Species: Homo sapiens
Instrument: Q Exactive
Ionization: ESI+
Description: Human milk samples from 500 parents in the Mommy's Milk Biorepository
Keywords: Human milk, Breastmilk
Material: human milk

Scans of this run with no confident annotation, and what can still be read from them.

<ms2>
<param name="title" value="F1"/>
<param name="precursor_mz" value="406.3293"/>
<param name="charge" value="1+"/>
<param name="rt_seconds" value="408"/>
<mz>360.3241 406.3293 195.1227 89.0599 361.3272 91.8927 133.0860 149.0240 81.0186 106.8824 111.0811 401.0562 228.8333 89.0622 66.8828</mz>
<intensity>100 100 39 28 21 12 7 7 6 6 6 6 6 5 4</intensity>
<label>"C22H43NNaO+ loss of CH2O2" "C23H45NNaO3+ precursor" "" "" "" "" "" "" "" "" "C7H11O+" "" "" "" ""</label>
</ms2>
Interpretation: C23H45NNaO3+; most likely C23H45NO3 as [M+Na]+. No structure assigned. This ion alone may not settle the call. Confidence 0.90.

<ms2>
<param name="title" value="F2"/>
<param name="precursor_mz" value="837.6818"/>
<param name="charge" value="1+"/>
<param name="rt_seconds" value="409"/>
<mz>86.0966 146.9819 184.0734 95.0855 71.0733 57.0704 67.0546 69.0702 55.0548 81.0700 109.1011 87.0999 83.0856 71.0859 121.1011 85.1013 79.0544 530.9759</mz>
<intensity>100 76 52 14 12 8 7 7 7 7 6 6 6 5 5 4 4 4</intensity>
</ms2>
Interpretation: By mass alone: 109.1011 C8H13+, 95.0855 C7H11+, 86.0966 C5H12N+, 83.0856 C6H11+, 81.0700 C6H9+, 71.0859 C5H11+, 69.0702 C5H9+, 67.0546 C5H7+, 57.0704 C4H9+. No confident formula. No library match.

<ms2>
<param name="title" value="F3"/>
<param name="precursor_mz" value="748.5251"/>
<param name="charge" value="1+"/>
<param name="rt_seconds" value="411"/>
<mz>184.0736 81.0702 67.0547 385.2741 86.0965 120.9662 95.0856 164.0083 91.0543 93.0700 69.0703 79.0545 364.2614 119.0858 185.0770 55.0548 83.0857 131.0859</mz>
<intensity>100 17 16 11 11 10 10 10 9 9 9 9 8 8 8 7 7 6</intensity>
<label>"" "C6H9+" "C5H7+" "C25H37O3+" "C5H12N+" "" "C7H11+" "C2H8NNaO4P+" "C7H7+" "C7H9+" "C5H9+" "C6H7+" "" "C9H11+" "" "C4H7+" "C6H11+" "C10H11+"</label>
</ms2>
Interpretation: Tentative composition C41H76NNaO7P+. Class: Glycerophospholipids. This ion alone may not settle the call. Confidence 0.90.

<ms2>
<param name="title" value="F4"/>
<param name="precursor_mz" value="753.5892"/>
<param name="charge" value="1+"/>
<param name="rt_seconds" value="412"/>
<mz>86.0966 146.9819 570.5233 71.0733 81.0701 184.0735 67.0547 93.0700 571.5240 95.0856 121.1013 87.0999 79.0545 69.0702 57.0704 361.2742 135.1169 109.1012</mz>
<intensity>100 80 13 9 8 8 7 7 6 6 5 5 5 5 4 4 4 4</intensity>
<label>"C5H12N+" "C2H5NaO4P+" "C36H69NNaO2+" "" "C6H9+" "" "C5H7+" "C7H9+" "" "C7H11+" "C9H13+" "" "C6H7+" "C5H9+" "C4H9+" "" "" ""</label>
</ms2>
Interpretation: Tentatively the lipid SM 36:1;O2 (C41H83N2O6P, [M+Na]+). Confidence 0.54.

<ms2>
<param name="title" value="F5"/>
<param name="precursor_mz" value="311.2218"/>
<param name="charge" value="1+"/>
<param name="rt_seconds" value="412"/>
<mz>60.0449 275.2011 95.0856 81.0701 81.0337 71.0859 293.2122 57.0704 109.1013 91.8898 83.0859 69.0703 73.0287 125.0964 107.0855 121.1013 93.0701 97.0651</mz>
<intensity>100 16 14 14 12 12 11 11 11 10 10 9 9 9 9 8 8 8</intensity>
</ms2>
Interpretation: Ion formula C18H31O4+; adduct and structure open. Some main peaks are unassigned, so the spectrum may be mixed.

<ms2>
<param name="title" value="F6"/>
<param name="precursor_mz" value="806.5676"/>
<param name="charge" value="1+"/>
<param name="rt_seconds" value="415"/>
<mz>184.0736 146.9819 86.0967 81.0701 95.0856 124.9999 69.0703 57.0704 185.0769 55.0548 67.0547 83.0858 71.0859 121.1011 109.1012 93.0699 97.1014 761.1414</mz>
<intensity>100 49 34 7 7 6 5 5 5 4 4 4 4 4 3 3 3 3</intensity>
<label>"" "C2H5NaO4P+" "C5H12N+" "C6H9+" "C7H11+" "" "C5H9+" "C4H9+" "" "C4H7+" "" "" "" "" "" "" "" ""</label>
</ms2>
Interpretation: Tentative composition C44H82NNaO8P+. Class: Glycerophospholipids. Confidence 0.60.

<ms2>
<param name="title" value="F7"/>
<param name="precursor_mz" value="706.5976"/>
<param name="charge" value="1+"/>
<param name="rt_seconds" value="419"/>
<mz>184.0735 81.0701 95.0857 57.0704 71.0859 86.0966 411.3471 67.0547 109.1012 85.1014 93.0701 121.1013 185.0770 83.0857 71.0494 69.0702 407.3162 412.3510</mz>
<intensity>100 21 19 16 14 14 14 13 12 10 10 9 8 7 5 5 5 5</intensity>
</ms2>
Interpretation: By mass alone: 121.1013 C9H13+, 109.1012 C8H13+, 95.0857 C7H11+, 93.0701 C7H9+, 86.0966 C5H12N+, 85.1014 C6H13+, 83.0857 C6H11+, 81.0701 C6H9+, 71.0859 C5H11+, 71.0494 C4H7O+, 67.0547 C5H7+, 57.0704 C4H9+. No confident formula. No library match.

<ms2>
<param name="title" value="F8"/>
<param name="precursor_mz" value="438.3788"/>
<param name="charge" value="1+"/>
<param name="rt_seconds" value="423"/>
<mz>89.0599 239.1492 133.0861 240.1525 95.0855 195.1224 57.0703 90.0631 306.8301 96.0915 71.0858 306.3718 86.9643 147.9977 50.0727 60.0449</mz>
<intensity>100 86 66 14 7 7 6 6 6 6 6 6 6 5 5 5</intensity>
<label>"" "C10H23O6+" "" "" "C7H11+" "C8H19O5+" "C4H9+" "" "" "" "C5H11+" "" "" "" "" ""</label>
</ms2>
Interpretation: C23H52NO6+; most likely C23H48O6 as [M+NH4]+. No structure assigned. Confidence 0.88.
Possible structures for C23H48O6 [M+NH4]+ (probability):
  13% 2-[2-[2-[2-(2-tridecoxyethoxy)ethoxy]ethoxy]ethoxy]ethanol, CCCCCCCCCCCCCOCCOCCOCCOCCOCCO
  8% CCCCCCCCCCCC(C)OCCOCCOCCOCCOCCO (in silico)
  3% CCCCCCCC(CCCCC)OCCOCCOCCOCCOCCO
  76% none of these

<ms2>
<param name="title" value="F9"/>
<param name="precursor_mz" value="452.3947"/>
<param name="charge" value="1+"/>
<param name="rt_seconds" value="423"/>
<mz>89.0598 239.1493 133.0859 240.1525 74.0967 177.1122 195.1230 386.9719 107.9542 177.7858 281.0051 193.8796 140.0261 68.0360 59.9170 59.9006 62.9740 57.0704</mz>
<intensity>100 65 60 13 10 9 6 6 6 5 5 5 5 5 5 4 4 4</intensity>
<label>"" "C10H23O6+" "" "" "" "" "C8H19O5+" "" "" "" "" "" "" "" "" "" "" "C4H9+"</label>
</ms2>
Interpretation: Likely CCCCCCCCCCCCCCOCCOCCOCCOCCOCCO or a close isomer (C24H50O6, [M+NH4]+). Class: Organooxygen compounds. Confidence 0.73.
Possible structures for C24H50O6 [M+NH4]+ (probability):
  73% CCCCCCCCCCCCCCOCCOCCOCCOCCOCCO
  27% none of these

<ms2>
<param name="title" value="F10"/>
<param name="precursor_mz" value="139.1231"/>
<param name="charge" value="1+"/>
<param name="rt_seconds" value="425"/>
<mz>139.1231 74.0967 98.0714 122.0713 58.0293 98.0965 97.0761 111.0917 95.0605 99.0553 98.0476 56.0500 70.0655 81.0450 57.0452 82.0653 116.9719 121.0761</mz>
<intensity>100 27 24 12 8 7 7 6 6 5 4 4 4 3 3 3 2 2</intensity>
<label>"C8H15N2+ precursor" "C4H12N+ loss of C4H3N" "" "" "" "C6H12N+ loss of C2H3N" "C5H9N2+ loss of C3H6" "C6H11N2+ loss of C2H4" "C5H7N2+ loss of C3H8" "" "" "C3H6N+ loss of C5H9N" "C4H8N+ loss of C4H7N" "C4H5N2+ loss of C4H10" "C2H5N2+ loss of C6H10" "C5H8N+ loss of C3H7N" "" ""</label>
</ms2>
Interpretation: Tentative composition C8H15N2+. A better scan would help confirm this. Confidence 0.86.

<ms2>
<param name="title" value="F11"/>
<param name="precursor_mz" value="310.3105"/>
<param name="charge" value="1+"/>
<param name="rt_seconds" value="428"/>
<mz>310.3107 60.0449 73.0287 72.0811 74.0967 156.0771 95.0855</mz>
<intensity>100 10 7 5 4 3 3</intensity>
<label>"C20H40NO+ precursor" "C2H6NO+" "" "C4H10N+" "C4H12N+" "" "C7H11+"</label>
</ms2>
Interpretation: Tentative composition C20H40NO+. Confidence 0.72.

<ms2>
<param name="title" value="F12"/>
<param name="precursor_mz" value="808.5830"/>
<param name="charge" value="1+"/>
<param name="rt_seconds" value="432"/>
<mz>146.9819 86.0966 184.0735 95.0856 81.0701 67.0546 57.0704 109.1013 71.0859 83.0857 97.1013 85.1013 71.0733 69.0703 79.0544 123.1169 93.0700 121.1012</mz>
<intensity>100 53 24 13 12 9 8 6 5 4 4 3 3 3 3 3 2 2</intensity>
<label>"C2H5NaO4P+" "C5H12N+" "" "C7H11+" "C6H9+" "C5H7+" "C4H9+" "C8H13+" "C5H11+" "C6H11+" "" "" "" "" "" "" "" ""</label>
</ms2>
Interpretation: Tentative composition C44H84NNaO8P+. Confidence 0.52.

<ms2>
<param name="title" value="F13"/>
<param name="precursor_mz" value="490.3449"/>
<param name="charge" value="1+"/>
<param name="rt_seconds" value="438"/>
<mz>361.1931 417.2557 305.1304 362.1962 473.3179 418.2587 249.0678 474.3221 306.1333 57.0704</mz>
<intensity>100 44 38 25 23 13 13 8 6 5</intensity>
<label>"C21H30O3P+" "C25H38O3P+ loss of C4H11N" "C17H22O3P+" "" "C29H46O3P+ loss of NH3" "" "C13H14O3P+" "" "" "C4H9+"</label>
</ms2>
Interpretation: Tentative composition C29H49NO3P+. Class: Benzene and substituted derivatives. A better scan would help confirm this. Confidence 0.77.
Possible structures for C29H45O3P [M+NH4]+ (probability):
  29% bis(2,4-ditert-butylphenyl) methyl phosphite, COP(Oc1ccc(C(C)(C)C)cc1C(C)(C)C)Oc1ccc(C(C)(C)C)cc1C(C)(C)C
  8% CC(C)(C)c1ccc(OP(C)(=O)Oc2ccc(C(C)(C)C)cc2C(C)(C)C)c(C(C)(C)C)c1
  63% none of these

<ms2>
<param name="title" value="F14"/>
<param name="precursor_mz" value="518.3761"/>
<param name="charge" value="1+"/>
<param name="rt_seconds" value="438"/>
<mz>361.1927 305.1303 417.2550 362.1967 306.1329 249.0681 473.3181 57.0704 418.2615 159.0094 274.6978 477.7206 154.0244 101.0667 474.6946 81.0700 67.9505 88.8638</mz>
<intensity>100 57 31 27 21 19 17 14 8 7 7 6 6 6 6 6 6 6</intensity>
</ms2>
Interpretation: Precursor loses C2H7N to 473.3181. By mass alone: 81.0700 C6H9+, 57.0704 C4H9+. Formula candidates: C31H53NO3P+ (52% of fragment height). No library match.

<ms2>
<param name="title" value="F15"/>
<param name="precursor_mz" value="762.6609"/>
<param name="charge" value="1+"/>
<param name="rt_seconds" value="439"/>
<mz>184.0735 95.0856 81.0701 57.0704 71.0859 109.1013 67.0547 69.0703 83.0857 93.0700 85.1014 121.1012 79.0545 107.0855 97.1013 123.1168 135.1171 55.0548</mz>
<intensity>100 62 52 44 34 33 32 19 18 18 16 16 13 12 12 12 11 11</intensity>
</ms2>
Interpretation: By mass alone: 135.1171 C10H15+, 123.1168 C9H15+, 121.1012 C9H13+, 109.1013 C8H13+, 107.0855 C8H11+, 97.1013 C7H13+, 95.0856 C7H11+, 93.0700 C7H9+, 85.1014 C6H13+, 83.0857 C6H11+, 81.0701 C6H9+, 79.0545 C6H7+, 71.0859 C5H11+, 69.0703 C5H9+, 67.0547 C5H7+. No confident formula. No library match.

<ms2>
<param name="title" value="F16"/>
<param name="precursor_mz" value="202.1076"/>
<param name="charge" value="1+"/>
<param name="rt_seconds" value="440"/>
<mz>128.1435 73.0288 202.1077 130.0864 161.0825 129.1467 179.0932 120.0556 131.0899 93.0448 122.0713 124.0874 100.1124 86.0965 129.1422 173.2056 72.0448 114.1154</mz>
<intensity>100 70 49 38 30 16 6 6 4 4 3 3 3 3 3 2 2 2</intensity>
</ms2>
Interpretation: Ion formula C9H16NO4+; adduct and structure open.

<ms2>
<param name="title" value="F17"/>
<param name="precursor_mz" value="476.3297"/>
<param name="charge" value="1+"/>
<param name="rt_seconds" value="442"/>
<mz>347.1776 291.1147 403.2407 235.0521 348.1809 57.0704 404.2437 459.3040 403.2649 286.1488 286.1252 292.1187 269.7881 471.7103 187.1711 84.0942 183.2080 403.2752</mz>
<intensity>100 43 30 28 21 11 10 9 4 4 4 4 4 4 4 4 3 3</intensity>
<label>"C20H28O3P+" "C16H20O3P+" "C24H36O3P+ loss of C4H11N" "C12H12O3P+" "" "C4H9+" "" "C28H44O3P+ loss of NH3" "" "" "" "" "" "" "" "" "" ""</label>
</ms2>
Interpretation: Tentatively bis(2,4-ditert-butylphenyl) hydrogen phosphite, CC(C)(C)c1ccc(OP(O)Oc2ccc(C(C)(C)C)cc2C(C)(C)C)c(C(C)(C)C)c1 (C28H43O3P, [M+NH4]+). Confidence 0.58.
Possible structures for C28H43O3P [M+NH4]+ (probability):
  58% bis(2,4-ditert-butylphenyl) hydrogen phosphite, CC(C)(C)c1ccc(OP(O)Oc2ccc(C(C)(C)C)cc2C(C)(C)C)c(C(C)(C)C)c1
  42% none of these

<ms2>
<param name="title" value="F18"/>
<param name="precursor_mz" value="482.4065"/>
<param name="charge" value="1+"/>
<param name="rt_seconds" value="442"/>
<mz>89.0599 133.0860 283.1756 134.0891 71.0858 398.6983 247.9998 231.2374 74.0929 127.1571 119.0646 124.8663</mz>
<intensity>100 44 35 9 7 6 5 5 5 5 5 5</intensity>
<label>"" "" "C12H27O7+" "" "C5H11+" "" "" "" "" "" "" ""</label>
</ms2>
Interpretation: C25H56NO7+; most likely C25H52O7 as [M+NH4]+. No structure assigned. Class: Organooxygen compounds. Confidence 0.89.
Possible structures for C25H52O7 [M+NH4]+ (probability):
  28% CCCCCCCCCCCCCOCCOCCOCCOCCOCCOCCO
  6% CCCCCCCCCCCC(C)OCCOCCOCCOCCOCCOCCO (in silico)
  66% none of these

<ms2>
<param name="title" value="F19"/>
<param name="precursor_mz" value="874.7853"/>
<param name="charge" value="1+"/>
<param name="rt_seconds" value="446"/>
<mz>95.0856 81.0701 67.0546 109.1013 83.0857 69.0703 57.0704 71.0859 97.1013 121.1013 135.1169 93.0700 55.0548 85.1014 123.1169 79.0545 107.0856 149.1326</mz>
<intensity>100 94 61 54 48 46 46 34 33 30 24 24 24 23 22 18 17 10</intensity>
<label>"C7H11+" "C6H9+" "C5H7+" "C8H13+" "C6H11+" "C5H9+" "C4H9+" "C5H11+" "C7H13+" "C9H13+" "C10H15+" "C7H9+" "C4H7+" "C6H13+" "C9H15+" "C6H7+" "C8H11+" "C11H17+"</label>
</ms2>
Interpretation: Tentative composition C55H104NO6+.

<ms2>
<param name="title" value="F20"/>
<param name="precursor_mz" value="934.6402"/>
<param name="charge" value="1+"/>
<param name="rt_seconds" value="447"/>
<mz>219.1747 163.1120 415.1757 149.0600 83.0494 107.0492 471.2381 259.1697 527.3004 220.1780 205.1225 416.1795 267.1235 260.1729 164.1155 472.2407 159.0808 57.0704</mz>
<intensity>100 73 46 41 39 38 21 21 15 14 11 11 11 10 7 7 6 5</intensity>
<label>"C15H23O+" "C11H15O+" "C23H27O7+" "C9H9O2+" "C5H7O+" "C7H7O+" "C27H35O7+" "C17H23O2+" "C31H43O7+" "" "C13H17O2+" "" "C14H19O5+" "" "" "" "C11H11O+" "C4H9+"</label>
</ms2>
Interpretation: Tentatively CC(C)(C)c1cc(CCC(=O)OCC(CO)(COC(=O)CCc2cc(C(C)(C)C)c(O)c(C(C)(C)C)c2)COC(=O)CCc2cc(C(C)(C)C)c(O)c(C(C)(C)C)c2)cc(C(C)(C)C)c1O (C56H84O10, [M+NH4]+). Confidence 0.68.
Possible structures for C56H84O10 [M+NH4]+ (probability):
  68% CC(C)(C)c1cc(CCC(=O)OCC(CO)(COC(=O)CCc2cc(C(C)(C)C)c(O)c(C(C)(C)C)c2)COC(=O)CCc2cc(C(C)(C)C)c(O)c(C(C)(C)C)c2)cc(C(C)(C)C)c1O
  32% none of these

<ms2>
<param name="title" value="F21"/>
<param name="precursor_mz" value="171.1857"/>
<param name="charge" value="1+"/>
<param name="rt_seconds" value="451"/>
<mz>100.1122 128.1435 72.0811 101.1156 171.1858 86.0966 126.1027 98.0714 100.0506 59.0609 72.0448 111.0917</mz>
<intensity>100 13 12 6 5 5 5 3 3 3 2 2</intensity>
<label>"C6H14N+ loss of C4H9N" "C8H18N+ loss of C2H5N" "C4H10N+ loss of C6H13N" "" "C10H23N2+ precursor" "C5H12N+ loss of C5H11N" "" "" "" "" "" ""</label>
</ms2>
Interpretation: C10H23N2+; most likely C10H22N2 as [M+H]+. No structure assigned. Confidence 0.77.

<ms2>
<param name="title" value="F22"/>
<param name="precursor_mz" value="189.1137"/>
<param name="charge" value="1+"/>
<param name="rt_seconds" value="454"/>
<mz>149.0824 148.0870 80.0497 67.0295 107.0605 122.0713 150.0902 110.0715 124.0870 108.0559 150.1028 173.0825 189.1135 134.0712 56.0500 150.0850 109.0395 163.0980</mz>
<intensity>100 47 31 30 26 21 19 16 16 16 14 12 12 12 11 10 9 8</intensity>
<label>"C7H9N4+ loss of C3H4" "C8H10N3+ loss of C2H3N" "C5H6N+" "C3H3N2+" "C6H7N2+ loss of C4H6N2" "C6H8N3+ loss of C4H5N" "C7H10N4+•" "C5H8N3+ loss of C5H5N" "C6H10N3+ loss of C4H3N" "C5H6N3+ loss of C5H7N" "C8H12N3+ loss of C2HN" "C9H9N4+ loss of CH4" "C10H13N4+ precursor" "C7H8N3+ loss of C3H5N" "C3H6N+" "" "" "C8H11N4+ loss of C2H2"</label>
</ms2>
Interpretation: Tentative composition C10H13N4+. This spectrum alone may not be enough to confirm it. Confidence 0.78.

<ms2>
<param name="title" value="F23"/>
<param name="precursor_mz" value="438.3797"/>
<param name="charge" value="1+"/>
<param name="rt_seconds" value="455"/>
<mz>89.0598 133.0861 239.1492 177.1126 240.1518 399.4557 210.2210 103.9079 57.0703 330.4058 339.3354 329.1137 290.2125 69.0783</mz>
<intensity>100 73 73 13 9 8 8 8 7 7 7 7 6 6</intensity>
<label>"" "" "C10H23O6+" "" "" "" "C14H28N+" "" "C4H9+" "" "" "" "" ""</label>
</ms2>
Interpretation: C23H52NO6+; most likely C23H48O6 as [M+NH4]+. No structure assigned. Class: Organooxygen compounds. Confidence 0.88.
Possible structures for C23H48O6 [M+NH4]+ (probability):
  13% 2-[2-[2-[2-(2-tridecoxyethoxy)ethoxy]ethoxy]ethoxy]ethanol, CCCCCCCCCCCCCOCCOCCOCCOCCOCCO
  8% CCCCCCCCCCCC(C)OCCOCCOCCOCCOCCO (in silico)
  3% CCCCCCCC(CCCCC)OCCOCCOCCOCCOCCO
  76% none of these

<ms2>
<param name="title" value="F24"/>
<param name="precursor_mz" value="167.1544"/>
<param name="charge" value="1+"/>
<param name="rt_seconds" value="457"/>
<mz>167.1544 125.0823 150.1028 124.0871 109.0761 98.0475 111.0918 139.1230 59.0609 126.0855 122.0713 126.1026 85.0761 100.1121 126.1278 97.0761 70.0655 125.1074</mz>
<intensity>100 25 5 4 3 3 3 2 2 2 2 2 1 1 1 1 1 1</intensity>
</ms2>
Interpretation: Tentative composition C10H19N2+. This ion alone may not settle the call.

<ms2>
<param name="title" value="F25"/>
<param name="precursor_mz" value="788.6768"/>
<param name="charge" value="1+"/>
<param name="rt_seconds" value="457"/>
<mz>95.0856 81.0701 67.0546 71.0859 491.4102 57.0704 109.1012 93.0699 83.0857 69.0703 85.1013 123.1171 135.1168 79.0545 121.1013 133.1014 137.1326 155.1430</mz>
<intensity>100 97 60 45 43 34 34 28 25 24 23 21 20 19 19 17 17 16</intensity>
<label>"C7H11+" "C6H9+" "C5H7+" "C5H11+" "C31H55O4+" "C4H9+" "C8H13+" "C7H9+" "C6H11+" "C5H9+" "C6H13+" "C9H15+" "C10H15+" "C6H7+" "C9H13+" "C10H13+" "C10H17+" "C10H19O+"</label>
</ms2>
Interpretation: Tentative composition C47H91NNaO6+. This ion alone may not settle the call. Confidence 0.85.
